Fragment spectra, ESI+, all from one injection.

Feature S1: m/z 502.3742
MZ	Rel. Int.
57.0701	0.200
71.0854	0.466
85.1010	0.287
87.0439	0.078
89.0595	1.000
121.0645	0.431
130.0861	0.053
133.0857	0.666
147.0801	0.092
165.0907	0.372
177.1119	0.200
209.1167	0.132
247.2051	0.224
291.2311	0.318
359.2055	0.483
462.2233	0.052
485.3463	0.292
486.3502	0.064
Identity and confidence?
Tentatively CCCCCCCCCc1ccc(OCCOCCOCCOCCOCCOCCO)cc1 or a related isomer (C27H48O7, [M+NH4]+). Likely class: Benzene and substituted derivatives. Confidence 0.51. Retention time: 7.1 min.
Structure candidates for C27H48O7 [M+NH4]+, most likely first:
  CCCCCCC(C)(C)c1ccc(OCCOCCOCCOCCOCCOCCO)cc1 21%
  CCCCCCCCCc1ccc(OCCOCCOCCOCCOCCOCCO)cc1 14%
  not listed 65%
Peaks:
  m/z 485.3463 C27H49O7+
  m/z 359.2055 C18H31O7+
  m/z 247.2051 C17H27O+
  m/z 209.1167 C12H17O3+
  m/z 165.0907 C10H13O2+
  m/z 147.0801 C10H11O+
  m/z 121.0645 C8H9O+
  m/z 87.0439 C4H7O2+
  m/z 85.1010 C6H13+
  m/z 71.0854 C5H11+
  m/z 57.0701 C4H9+

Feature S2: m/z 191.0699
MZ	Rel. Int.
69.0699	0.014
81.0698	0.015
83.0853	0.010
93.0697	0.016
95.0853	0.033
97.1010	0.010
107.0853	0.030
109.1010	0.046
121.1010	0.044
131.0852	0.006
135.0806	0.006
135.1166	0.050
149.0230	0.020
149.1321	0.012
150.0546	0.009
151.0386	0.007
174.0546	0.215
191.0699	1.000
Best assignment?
The ion is C11H11O3+. May be an in-source fragment. Retention time: 7.1 min.

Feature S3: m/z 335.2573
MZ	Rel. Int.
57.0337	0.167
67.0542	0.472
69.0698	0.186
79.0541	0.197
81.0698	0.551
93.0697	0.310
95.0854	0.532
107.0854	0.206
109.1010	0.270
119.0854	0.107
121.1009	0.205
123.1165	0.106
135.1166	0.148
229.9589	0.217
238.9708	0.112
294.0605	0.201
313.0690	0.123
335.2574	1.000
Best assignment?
Tentatively the lipid MG 18:3 (C21H36O4, [M+H-H2O]+). Confidence 0.66. Retention time: 7.1 min.
Peaks:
  m/z 335.2574 C21H35O3+ precursor
  m/z 135.1166 C10H15+
  m/z 123.1165 C9H15+
  m/z 121.1009 C9H13+
  m/z 119.0854 C9H11+
  m/z 109.1010 C8H13+
  m/z 107.0854 C8H11+
  m/z 95.0854 C7H11+
  m/z 93.0697 C7H9+
  m/z 81.0698 C6H9+
  m/z 79.0541 C6H7+
  m/z 69.0698 C5H9+
  m/z 67.0542 C5H7+
  m/z 57.0337 C3H5O+

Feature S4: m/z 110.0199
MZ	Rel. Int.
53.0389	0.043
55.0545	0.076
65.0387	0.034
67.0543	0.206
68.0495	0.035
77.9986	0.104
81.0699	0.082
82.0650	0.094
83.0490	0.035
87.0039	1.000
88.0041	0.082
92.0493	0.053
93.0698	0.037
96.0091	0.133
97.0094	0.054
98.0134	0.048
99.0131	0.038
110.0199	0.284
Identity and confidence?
Reads as magnesium adduct ion (MgC2H4N3O+). This scan alone may not settle the call. Confidence 0.89. Retention time: 7.1 min.

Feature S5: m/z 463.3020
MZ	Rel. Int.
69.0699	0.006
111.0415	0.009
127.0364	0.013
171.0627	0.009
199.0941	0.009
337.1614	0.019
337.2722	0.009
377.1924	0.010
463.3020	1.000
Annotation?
Tentatively CCCCCCCCCc1ccc(OCCOCCOCCOCCOCCO)cc1 or a related isomer (C25H44O6, [M+Na]+). Likely class: Benzene and substituted derivatives. Another ion of the same compound would help confirm this. Confidence 0.51. Retention time: 7.1 min.
Peaks:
  m/z 463.3020 C25H44NaO6+ precursor
  m/z 377.1924 C19H30NaO6+
  m/z 337.2722 C21H37O3+
  m/z 337.1614 C16H26NaO6+
  m/z 199.0941 C8H16NaO4+
  m/z 171.0627 C6H12NaO4+
  m/z 127.0364 C4H8NaO3+
  m/z 111.0415 C4H8NaO2+
  m/z 69.0699 C5H9+

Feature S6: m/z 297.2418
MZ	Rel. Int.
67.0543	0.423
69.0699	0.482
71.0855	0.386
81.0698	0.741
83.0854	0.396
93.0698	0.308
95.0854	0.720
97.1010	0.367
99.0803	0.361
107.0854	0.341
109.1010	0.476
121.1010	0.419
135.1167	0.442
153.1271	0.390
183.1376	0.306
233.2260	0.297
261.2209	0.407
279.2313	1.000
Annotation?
Probably FA 18:2;O, C18H32O3, as [M+H]+. Confidence 0.73. Retention time: 7.1 min.
Peaks:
  m/z 279.2313 C18H31O2+
  m/z 261.2209 C18H29O+
  m/z 233.2260 C17H29+
  m/z 183.1376 C11H19O2+
  m/z 153.1271 C10H17O+
  m/z 135.1167 C10H15+
  m/z 121.1010 C9H13+
  m/z 109.1010 C8H13+
  m/z 107.0854 C8H11+
  m/z 99.0803 C6H11O+
  m/z 97.1010 C7H13+
  m/z 95.0854 C7H11+
  m/z 93.0698 C7H9+
  m/z 83.0854 C6H11+
  m/z 81.0698 C6H9+
  m/z 71.0855 C5H11+
  m/z 69.0699 C5H9+
  m/z 67.0543 C5H7+

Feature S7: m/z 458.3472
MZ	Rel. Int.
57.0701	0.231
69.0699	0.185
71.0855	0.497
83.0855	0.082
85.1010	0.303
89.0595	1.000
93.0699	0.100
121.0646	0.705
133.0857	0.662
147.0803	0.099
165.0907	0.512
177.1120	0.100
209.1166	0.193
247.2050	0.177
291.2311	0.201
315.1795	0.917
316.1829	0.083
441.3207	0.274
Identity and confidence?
Tentatively CCCCCCCCCc1ccc(OCCOCCOCCOCCOCCO)cc1 or a related isomer (C25H44O6, [M+NH4]+). Likely class: Benzene and substituted derivatives. Confidence 0.51. Retention time: 7.1 min.
Structure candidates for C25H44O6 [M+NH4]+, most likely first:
  CCCCCCC(C)(C)c1ccc(OCCOCCOCCOCCOCCO)cc1 28%
  CCCCCCCCCc1ccc(OCCOCCOCCOCCOCCO)cc1 14%
  not listed 58%
Peaks:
  m/z 441.3207 C25H45O6+
  m/z 315.1795 C16H27O6+
  m/z 247.2050 C17H27O+
  m/z 209.1166 C12H17O3+
  m/z 165.0907 C10H13O2+
  m/z 147.0803 C10H11O+
  m/z 121.0646 C8H9O+
  m/z 93.0699 C7H9+
  m/z 85.1010 C6H13+
  m/z 83.0855 C6H11+
  m/z 71.0855 C5H11+
  m/z 69.0699 C5H9+
  m/z 57.0701 C4H9+

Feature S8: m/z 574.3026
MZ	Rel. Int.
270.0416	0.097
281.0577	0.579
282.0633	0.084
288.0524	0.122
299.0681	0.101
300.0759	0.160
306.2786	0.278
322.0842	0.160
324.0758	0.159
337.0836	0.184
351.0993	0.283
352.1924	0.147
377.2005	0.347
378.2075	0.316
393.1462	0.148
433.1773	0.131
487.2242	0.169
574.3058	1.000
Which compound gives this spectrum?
Formula: undetermined. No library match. Retention time: 7.2 min.

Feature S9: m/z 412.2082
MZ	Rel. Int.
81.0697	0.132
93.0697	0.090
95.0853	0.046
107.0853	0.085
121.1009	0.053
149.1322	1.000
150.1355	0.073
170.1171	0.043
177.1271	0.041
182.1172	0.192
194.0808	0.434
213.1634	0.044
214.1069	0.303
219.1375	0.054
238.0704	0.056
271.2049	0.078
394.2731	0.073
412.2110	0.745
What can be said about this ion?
By mass alone: 149.1322 C11H17+, 121.1009 C9H13+, 107.0853 C8H11+, 93.0697 C7H9+, 81.0697 C6H9+. Formula: undetermined. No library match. Retention time: 7.2 min.

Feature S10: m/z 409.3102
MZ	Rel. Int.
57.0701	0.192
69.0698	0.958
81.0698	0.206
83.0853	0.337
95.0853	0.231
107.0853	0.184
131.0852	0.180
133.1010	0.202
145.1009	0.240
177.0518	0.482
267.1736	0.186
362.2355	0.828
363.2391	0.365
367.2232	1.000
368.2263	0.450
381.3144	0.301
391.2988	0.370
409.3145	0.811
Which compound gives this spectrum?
Mass differences fit H2O to 391.2988, CO to 381.3144. By mass alone: 145.1009 C11H13+, 133.1010 C10H13+, 131.0852 C10H11+, 107.0853 C8H11+, 95.0853 C7H11+, 83.0853 C6H11+, 81.0698 C6H9+, 69.0698 C5H9+, 57.0701 C4H9+. Formula: undetermined. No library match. Retention time: 7.2 min.

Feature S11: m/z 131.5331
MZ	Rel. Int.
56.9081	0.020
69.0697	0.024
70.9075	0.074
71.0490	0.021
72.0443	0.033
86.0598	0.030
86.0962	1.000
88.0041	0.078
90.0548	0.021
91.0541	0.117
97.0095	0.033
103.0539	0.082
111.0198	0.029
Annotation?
Formula: undetermined. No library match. Retention time: 7.2 min.

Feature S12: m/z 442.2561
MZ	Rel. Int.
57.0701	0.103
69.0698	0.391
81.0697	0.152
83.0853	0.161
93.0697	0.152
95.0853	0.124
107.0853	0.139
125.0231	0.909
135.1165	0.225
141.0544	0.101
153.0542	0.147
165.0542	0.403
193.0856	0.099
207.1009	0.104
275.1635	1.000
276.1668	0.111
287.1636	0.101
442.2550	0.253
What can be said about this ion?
By mass alone: 153.0542 C8H9O3+, 141.0544 C7H9O3+, 135.1165 C10H15+, 125.0231 C6H5O3+, 107.0853 C8H11+, 95.0853 C7H11+, 93.0697 C7H9+, 83.0853 C6H11+, 81.0697 C6H9+, 69.0698 C5H9+, 57.0701 C4H9+. Formula candidates: C19H41NO8P+ (score 0.44, explains 93%); C26H36NO5+ (score 0.26, explains 96%). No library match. Retention time: 7.2 min.

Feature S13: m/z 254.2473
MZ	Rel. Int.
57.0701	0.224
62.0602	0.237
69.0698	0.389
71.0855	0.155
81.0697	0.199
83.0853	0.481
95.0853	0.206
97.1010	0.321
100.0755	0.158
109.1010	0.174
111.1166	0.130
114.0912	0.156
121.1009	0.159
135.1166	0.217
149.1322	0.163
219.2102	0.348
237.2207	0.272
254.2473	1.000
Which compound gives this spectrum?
Ion C16H32NO+, likely [M+H]+ of C16H31NO; structure open. Likely class: Fatty Acyls. Confidence 0.75. Retention time: 7.2 min.
Peaks:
  m/z 254.2473 C16H32NO+ precursor
  m/z 237.2207 C16H29O+
  m/z 219.2102 C16H27+
  m/z 135.1166 C10H15+
  m/z 121.1009 C9H13+
  m/z 114.0912 C6H12NO+
  m/z 111.1166 C8H15+
  m/z 109.1010 C8H13+
  m/z 100.0755 C5H10NO+
  m/z 97.1010 C7H13+
  m/z 95.0853 C7H11+
  m/z 83.0853 C6H11+
  m/z 81.0697 C6H9+
  m/z 71.0855 C5H11+
  m/z 69.0698 C5H9+
  m/z 62.0602 C2H8NO+
  m/z 57.0701 C4H9+

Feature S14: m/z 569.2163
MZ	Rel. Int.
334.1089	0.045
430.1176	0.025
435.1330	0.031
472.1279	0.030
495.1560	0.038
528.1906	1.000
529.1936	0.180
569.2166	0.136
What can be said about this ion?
Formula candidates: C32H35ClN2NaO4+ (score 0.19, explains 82%). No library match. Retention time: 7.2 min.

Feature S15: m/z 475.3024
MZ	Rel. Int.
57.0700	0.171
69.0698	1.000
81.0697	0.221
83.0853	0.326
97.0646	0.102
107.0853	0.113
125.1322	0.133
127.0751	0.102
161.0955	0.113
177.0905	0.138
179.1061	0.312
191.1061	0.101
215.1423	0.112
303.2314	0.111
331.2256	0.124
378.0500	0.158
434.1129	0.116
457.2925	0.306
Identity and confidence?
Ion C28H43O6+, likely [M+H]+ of C28H42O6; structure open. Confidence 0.70. Retention time: 7.2 min.
Structure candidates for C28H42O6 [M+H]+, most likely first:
  CC(C)C(C)C=CC(C)C1CCC2(O)C(=CC(=O)OC3(C)CCC(O)CC3=O)C(=O)CCC12C (in silico) 11%
  not listed 89%
Peaks:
  m/z 457.2925 C28H41O5+
  m/z 331.2256 C21H31O3+
  m/z 303.2314 C20H31O2+
  m/z 215.1423 C15H19O+
  m/z 191.1061 C12H15O2+
  m/z 179.1061 C11H15O2+
  m/z 177.0905 C11H13O2+
  m/z 161.0955 C11H13O+
  m/z 127.0751 C7H11O2+
  m/z 125.1322 C9H17+
  m/z 107.0853 C8H11+
  m/z 97.0646 C6H9O+
  m/z 83.0853 C6H11+
  m/z 81.0697 C6H9+
  m/z 69.0698 C5H9+
  m/z 57.0700 C4H9+

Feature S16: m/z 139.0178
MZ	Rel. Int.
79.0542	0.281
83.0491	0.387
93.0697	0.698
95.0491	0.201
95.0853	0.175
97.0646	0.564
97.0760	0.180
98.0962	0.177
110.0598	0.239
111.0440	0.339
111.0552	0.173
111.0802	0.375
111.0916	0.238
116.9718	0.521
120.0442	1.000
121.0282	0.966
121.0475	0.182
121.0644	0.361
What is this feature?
Formula: undetermined. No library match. Retention time: 7.3 min.

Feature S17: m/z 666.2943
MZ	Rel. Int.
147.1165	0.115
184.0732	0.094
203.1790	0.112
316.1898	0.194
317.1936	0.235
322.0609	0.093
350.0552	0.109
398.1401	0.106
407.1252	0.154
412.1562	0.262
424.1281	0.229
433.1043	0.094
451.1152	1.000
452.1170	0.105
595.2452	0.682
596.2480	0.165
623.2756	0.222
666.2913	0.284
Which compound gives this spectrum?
By mass alone: 147.1165 C11H15+. Formula: undetermined. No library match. Retention time: 7.3 min.

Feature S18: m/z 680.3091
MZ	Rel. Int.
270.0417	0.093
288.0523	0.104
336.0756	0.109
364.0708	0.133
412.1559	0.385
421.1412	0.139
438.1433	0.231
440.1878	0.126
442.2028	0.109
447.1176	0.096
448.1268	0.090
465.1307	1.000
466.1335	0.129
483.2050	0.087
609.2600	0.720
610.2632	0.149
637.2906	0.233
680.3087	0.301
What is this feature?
Formula: undetermined. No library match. Retention time: 7.3 min.

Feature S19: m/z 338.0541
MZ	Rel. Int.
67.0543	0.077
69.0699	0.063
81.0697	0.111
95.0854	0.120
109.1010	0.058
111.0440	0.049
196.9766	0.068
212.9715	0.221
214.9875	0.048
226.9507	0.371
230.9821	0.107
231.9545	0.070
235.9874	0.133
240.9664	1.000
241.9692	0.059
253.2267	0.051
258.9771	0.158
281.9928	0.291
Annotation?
Reads as inorganic or metal-containing ion. Confidence 0.80. Retention time: 7.3 min.

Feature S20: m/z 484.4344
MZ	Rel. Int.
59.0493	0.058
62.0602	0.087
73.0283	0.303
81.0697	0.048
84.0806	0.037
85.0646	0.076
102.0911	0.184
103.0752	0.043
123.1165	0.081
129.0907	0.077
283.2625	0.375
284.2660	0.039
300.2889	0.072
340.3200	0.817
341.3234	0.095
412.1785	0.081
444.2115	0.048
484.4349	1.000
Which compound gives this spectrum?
Tentative composition C29H58NO4+. Confidence 0.88. Retention time: 7.3 min.
Peaks:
  m/z 484.4349 C29H58NO4+ precursor
  m/z 340.3200 C21H42NO2+
  m/z 300.2889 C18H38NO2+
  m/z 283.2625 C18H35O2+
  m/z 129.0907 C7H13O2+
  m/z 123.1165 C9H15+
  m/z 103.0752 C5H11O2+
  m/z 102.0911 C5H12NO+
  m/z 85.0646 C5H9O+
  m/z 84.0806 C5H10N+
  m/z 81.0697 C6H9+
  m/z 73.0283 C3H5O2+
  m/z 62.0602 C2H8NO+
  m/z 59.0493 C3H7O+

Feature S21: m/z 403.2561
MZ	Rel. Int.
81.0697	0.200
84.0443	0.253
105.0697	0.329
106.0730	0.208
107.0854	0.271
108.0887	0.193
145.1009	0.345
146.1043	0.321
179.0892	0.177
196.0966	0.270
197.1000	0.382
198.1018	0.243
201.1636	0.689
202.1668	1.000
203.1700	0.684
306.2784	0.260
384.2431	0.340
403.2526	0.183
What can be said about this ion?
By mass alone: 145.1009 C11H13+, 107.0854 C8H11+, 105.0697 C8H9+, 84.0443 C4H6NO+, 81.0697 C6H9+. Often a marker: 84.0443 (glutamate or glutamine fragment); isomers are possible. Formula: undetermined. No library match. Retention time: 7.3 min.

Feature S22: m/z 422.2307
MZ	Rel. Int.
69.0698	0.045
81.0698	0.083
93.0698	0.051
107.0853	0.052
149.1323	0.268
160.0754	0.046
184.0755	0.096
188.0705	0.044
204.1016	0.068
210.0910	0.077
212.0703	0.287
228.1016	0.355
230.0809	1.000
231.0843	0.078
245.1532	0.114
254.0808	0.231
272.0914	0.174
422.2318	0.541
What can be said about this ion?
Tentative composition C24H33NNaO4+. This scan alone may not settle the call. Confidence 0.71. Retention time: 7.3 min.
Structure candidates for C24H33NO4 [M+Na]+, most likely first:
  Altersetin, CC=CC=CC1C=CC2CC(C)CCC2C1(C)C(O)=C1C(=O)NC(C(C)O)C1=O 18%
  CC=CC=CC1C=CC2CC(C)CCC2C1(C)C(O)=C1C(=O)C(CO)N(C)C1=O 9%
  not listed 73%
Peaks:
  m/z 422.2318 C24H33NNaO4+ precursor
  m/z 272.0914 C15H14NO4+
  m/z 254.0808 C15H12NO3+
  m/z 245.1532 C16H21O2+
  m/z 230.0809 C13H12NO3+
  m/z 228.1016 C14H14NO2+
  m/z 212.0703 C13H10NO2+
  m/z 210.0910 C14H12NO+
  m/z 204.1016 C12H14NO2+
  m/z 188.0705 C11H10NO2+
  m/z 184.0755 C12H10NO+
  m/z 160.0754 C10H10NO+
  m/z 149.1323 C11H17+
  m/z 107.0853 C8H11+
  m/z 93.0698 C7H9+
  m/z 81.0698 C6H9+
  m/z 69.0698 C5H9+

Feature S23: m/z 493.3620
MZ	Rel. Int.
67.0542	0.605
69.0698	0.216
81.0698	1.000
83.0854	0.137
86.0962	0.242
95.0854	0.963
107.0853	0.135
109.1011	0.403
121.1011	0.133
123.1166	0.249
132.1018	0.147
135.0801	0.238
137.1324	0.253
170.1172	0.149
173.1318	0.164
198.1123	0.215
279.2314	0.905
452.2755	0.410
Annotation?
Formula candidates: C28H49N2O5+ (score 0.76, explains 94%). Under C28H49N2O5+: fragments: 279.2314 C18H31O2+, 198.1123 C10H16NO3+, 173.1318 C13H17+, 170.1172 C9H16NO2+, 137.1324 C10H17+, 135.0801 C9H11O+, 132.1018 C6H14NO2+, 123.1166 C9H15+, 121.1011 C9H13+, 109.1011 C8H13+, 107.0853 C8H11+, 95.0854 C7H11+, 86.0962 C5H12N+, 83.0854 C6H11+, 81.0698 C6H9+, 69.0698 C5H9+, 67.0542 C5H7+. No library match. Retention time: 7.3 min.

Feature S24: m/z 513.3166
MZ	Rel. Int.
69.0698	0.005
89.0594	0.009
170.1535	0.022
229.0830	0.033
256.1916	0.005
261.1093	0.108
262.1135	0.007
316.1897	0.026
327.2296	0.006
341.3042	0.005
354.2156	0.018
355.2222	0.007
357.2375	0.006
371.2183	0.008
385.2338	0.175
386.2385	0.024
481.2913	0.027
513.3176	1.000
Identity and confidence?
Tentative composition C29H46NaO6+. Confidence 0.51. Retention time: 7.3 min.
Peaks:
  m/z 513.3176 C29H46NaO6+ precursor
  m/z 481.2913 C28H42NaO5+
  m/z 385.2338 C22H34NaO4+
  m/z 371.2183 C21H32NaO4+
  m/z 354.2156 C21H31NaO3+•
  m/z 261.1093 C13H18NaO4+
  m/z 229.0830 C12H14NaO3+

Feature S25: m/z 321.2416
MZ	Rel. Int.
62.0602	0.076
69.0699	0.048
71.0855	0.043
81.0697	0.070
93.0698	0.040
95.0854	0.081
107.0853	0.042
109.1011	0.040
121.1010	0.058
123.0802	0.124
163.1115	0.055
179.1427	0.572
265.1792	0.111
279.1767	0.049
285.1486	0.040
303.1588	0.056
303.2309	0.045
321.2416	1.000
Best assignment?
Tentatively the lipid FA 20:4;O (C20H32O3, [M+H]+). Confidence 0.51. Retention time: 7.4 min.
Peaks:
  m/z 321.2416 C20H33O3+ precursor
  m/z 303.2309 C20H31O2+
  m/z 265.1792 C16H25O3+
  m/z 179.1427 C12H19O+
  m/z 163.1115 C11H15O+
  m/z 123.0802 C8H11O+
  m/z 121.1010 C9H13+
  m/z 109.1011 C8H13+
  m/z 107.0853 C8H11+
  m/z 95.0854 C7H11+
  m/z 93.0698 C7H9+
  m/z 81.0697 C6H9+
  m/z 71.0855 C5H11+
  m/z 69.0699 C5H9+

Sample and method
Organism or sample type: Alternaria
Acquired on: Q Exactive
Time: 3 weeks
Method: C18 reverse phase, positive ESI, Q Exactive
Extract: ethyl acetate
Material: fungal culture extract
Data set: Chemical and Genetic Fungal Diversity
